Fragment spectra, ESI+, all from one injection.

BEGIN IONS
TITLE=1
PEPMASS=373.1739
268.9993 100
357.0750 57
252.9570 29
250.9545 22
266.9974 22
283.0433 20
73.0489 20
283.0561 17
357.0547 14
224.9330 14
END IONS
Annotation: Best ion formula, uncertain: C20H25N2O5+. Another ion of the same compound would help confirm this. Much of the strong signal is not assigned to this ion. Retention time: 1048 s.

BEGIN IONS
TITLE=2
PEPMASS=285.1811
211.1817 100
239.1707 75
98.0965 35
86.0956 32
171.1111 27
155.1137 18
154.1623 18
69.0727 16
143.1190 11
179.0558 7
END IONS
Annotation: Neutral losses: C2H2O3 to 211.1817. By mass alone: 143.1190 C7H15N2O+, 98.0965 C6H12N+, 86.0956 C5H12N+. Possible markers: 86.0956 (leucine or isoleucine immonium). Retention time: 1058 s.

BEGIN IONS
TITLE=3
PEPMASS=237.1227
191.1185 100 C11H15N2O+ (CH2O2 lost)
78.0350 89 C5H4N+
191.1557 42
219.1518 37
55.9381 34
132.9023 33
91.0517 30
107.0718 24
173.1091 24
108.0678 21
END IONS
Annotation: Likely formula C12H16N2O3 ([M+H]+, ion C12H17N2O3+). (p = 0.82). Retention time: 1049 s.
Chance of each structure for C12H16N2O3 [M+H]+: 4-methyl-2-(pyridine-3-carbonylamino)pentanoic acid, CC(C)CC(NC(=O)c1cccnc1)C(=O)O (0.15); 4-methyl-2-(pyridine-2-carbonylamino)pentanoic acid, CC(C)CC(NC(=O)c1ccccn1)C(=O)O (0.04); other (0.81)

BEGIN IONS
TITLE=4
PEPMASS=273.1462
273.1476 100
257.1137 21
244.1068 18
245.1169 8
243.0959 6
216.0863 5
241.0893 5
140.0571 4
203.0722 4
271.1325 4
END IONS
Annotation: Composition C20H18N+; not identified further. The selected precursor is its M+1 isotope peak. Retention time: 1049 s.

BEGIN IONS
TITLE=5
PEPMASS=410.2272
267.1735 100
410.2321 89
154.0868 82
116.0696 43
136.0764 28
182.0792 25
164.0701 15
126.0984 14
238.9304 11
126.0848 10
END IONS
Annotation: By mass alone: 136.0764 C8H10NO+, 116.0696 C5H10NO2+. Possible markers: 136.0764 (tyrosine immonium). Retention time: 1047 s.

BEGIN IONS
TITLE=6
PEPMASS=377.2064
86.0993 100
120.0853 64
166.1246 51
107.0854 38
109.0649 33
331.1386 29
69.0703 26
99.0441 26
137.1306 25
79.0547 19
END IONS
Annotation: By mass alone: 107.0854 C8H11+, 79.0547 C6H7+, 69.0703 C5H9+. Retention time: 1062 s.

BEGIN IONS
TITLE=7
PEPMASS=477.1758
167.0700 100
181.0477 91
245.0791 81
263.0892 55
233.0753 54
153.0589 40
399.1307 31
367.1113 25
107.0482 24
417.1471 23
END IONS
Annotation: Neutral losses: C6H6 to 399.1307. Retention time: 1050 s.

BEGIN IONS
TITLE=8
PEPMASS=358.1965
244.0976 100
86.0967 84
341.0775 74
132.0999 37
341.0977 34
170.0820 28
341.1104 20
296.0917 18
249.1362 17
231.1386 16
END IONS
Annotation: By mass alone: 86.0967 C5H12N+. Possible markers: 86.0967 (leucine or isoleucine immonium). Retention time: 1062 s.

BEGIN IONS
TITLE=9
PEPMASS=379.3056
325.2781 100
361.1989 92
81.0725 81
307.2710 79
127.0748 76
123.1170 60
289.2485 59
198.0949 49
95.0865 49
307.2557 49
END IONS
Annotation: By mass alone: 123.1170 C9H15+, 95.0865 C7H11+. Retention time: 1060 s.

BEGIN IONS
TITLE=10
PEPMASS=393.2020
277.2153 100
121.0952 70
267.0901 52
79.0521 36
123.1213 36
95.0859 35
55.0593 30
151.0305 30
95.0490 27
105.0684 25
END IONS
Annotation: By mass alone: 95.0859 C7H11+. Retention time: 1062 s.

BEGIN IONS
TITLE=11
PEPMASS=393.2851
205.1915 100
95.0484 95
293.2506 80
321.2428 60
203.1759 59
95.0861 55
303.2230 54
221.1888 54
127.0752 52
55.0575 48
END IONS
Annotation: By mass alone: 95.0861 C7H11+. Retention time: 1066 s.

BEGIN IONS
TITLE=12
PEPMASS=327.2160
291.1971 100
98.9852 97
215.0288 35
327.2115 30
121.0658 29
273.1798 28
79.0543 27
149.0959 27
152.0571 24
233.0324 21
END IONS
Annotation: Best ion formula, uncertain: C18H31O5+. Retention time: 1051 s.

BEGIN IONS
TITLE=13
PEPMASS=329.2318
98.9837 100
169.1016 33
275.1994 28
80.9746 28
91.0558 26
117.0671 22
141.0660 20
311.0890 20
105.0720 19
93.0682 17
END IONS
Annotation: Neutral losses: 3 H2O to 275.1994. By mass alone: 169.1016 C13H13+. Retention time: 1063 s.

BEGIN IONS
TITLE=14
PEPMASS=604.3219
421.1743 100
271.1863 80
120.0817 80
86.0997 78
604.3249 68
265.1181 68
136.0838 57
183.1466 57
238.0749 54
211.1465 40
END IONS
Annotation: By mass alone: 120.0817 C8H10N+. Possible markers: 120.0817 (phenylalanine immonium). Retention time: 1055 s.

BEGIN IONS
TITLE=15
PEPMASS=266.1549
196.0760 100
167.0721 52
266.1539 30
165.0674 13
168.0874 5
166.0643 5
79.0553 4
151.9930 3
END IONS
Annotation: Formula candidates: C18H20NO+, score 0.75. Top candidate: [M+H]+ of C18H19NO. Under C18H20NO+: fragments: 196.0760 C13H10NO+, 166.0643 C12H8N+, 79.0553 C6H7+. Retention time: 1057 s.

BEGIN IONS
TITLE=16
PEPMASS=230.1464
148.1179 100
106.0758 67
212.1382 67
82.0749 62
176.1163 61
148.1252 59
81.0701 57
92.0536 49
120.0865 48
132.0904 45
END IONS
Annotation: Composition C12H21O4+; not identified further. The selected precursor is its M+1 isotope peak. Retention time: 1065 s.

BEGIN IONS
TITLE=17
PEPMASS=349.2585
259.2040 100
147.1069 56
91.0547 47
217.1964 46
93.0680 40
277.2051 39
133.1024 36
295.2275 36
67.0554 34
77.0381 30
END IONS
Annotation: Neutral losses: 3 H2O to 295.2275. By mass alone: 133.1024 C10H13+, 91.0547 C7H7+, 67.0554 C5H7+. Possible markers: 91.0547 (benzyl or tropylium). Retention time: 1061 s.

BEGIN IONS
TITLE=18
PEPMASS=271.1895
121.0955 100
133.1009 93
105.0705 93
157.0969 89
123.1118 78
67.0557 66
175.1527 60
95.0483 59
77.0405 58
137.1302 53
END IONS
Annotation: Composition C15H27O4+; not identified further. Retention time: 1052 s.

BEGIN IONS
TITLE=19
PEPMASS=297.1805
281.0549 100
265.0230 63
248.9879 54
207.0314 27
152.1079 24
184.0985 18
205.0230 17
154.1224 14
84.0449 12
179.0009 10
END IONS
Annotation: Likely siloxane background ion. (p = 0.95). Retention time: 1047 s.

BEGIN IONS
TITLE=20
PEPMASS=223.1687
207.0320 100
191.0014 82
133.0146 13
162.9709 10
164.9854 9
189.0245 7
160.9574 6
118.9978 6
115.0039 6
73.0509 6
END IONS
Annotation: Best ion formula, uncertain: C14H23O2+. The call may need more than this one scan. Much of the strong signal is not assigned to this ion. Retention time: 1064 s.

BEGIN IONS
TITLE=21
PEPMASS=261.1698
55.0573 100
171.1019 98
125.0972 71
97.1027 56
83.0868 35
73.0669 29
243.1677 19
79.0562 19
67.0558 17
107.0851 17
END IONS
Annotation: By mass alone: 125.0972 C8H13O+, 83.0868 C6H11+. Retention time: 1059 s.

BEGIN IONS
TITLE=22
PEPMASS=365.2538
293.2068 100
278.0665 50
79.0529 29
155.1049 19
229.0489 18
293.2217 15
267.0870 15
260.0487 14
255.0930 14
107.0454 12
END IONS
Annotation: No confident match or formula. Retention time: 1063 s.

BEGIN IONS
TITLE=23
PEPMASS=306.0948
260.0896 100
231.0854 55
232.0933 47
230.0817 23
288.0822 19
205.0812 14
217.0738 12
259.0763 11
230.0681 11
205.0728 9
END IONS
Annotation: Composition C18H13N2O3+; not identified further. The selected precursor is its M+1 isotope peak. Retention time: 1055 s.

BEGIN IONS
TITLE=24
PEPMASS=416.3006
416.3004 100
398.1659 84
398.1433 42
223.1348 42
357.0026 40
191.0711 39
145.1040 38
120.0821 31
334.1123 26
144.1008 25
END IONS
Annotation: By mass alone: 120.0821 C8H10N+. Possible markers: 120.0821 (phenylalanine immonium). Retention time: 1046 s.

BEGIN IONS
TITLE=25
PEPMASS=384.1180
209.0687 100
181.0777 58
237.0681 52
154.0653 24 C11H8N+
366.1768 11
127.0546 9 C10H7+
227.0874 9 C18H11+
255.0719 8
338.1152 7 C18H16N3O4+ (CH2O2 lost)
322.1895 6
END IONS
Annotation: Likely formula C19H17N3O6 ([M+H]+, ion C19H18N3O6+). (p = 0.86). Retention time: 1065 s.
Chance of each structure for C19H17N3O6 [M+H]+: CC(=O)c1nc(C(=O)NC(CCC(=O)O)C(=O)O)cc2c1[nH]c1ccccc12 (0.48); other (0.52)

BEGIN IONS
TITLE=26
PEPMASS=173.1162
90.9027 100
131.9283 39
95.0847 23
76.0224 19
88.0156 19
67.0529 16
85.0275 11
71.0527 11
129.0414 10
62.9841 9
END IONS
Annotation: Unknown. Retention time: 1056 s.

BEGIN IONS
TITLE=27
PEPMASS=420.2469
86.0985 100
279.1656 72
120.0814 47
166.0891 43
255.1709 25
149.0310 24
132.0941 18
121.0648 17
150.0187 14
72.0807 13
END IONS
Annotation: By mass alone: 120.0814 C8H10N+, 72.0807 C4H10N+. Possible markers: 120.0814 (phenylalanine immonium). Retention time: 1049 s.

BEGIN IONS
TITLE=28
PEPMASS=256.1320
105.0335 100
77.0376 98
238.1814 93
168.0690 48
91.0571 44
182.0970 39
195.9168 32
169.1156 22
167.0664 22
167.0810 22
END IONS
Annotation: Best ion formula, uncertain: C16H18NO2+. Much of the strong signal is not assigned to this ion. Retention time: 1048 s.

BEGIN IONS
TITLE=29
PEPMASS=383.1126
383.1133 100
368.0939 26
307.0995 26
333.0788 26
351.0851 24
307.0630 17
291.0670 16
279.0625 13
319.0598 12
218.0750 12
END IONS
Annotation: Unassigned. Retention time: 1050 s.

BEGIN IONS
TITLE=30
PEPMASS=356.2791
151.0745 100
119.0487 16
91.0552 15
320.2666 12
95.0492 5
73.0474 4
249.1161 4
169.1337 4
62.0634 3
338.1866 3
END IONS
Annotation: Formula candidates: C20H38NO4+, score 0.90. Top candidate: [M+H]+ of C20H37NO4. Under C20H38NO4+: main product ions: 151.0745 C9H11O2+, 119.0487 C8H7O+, 95.0492 C6H7O+, 91.0552 C7H7+. Retention time: 1048 s.

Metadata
Source given for the study: vinegar
Instrument: Agilent 5977B,  TripleTOF5600
Material: commercial vinegar
Title: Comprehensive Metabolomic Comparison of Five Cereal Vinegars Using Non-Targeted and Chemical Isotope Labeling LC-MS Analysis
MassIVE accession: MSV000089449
